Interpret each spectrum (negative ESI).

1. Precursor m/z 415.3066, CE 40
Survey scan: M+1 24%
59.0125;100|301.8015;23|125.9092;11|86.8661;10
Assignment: Tentative composition C23H43O6-. Retention time: 568 s.

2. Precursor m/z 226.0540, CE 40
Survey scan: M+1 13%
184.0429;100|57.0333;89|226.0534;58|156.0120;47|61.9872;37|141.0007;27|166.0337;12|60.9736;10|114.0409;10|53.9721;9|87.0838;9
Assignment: Tentative composition C10H12NO3S-. The call may need more than this one scan. (p = 0.68). Retention time: 568 s.
Annotated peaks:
m/z 226.0534 C10H12NO3S- (precursor)
m/z 184.0429 C8H10NO2S- (loss of C2H2O)
m/z 166.0337 C8H8NOS- (loss of C2H4O2)
m/z 156.0120 C6H6NO2S- (loss of C4H6O)
m/z 141.0007 C6H5O2S- (loss of C4H7NO)

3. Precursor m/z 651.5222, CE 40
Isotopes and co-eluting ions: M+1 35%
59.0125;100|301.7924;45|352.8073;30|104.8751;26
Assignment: Reads as inorganic or metal-containing ion. (p = 0.65). Retention time: 568 s.

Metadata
Mass spectrometer: Thermo Q Exactive HF hybrid Orbitrap
Sample metadata: run type: blank
Title: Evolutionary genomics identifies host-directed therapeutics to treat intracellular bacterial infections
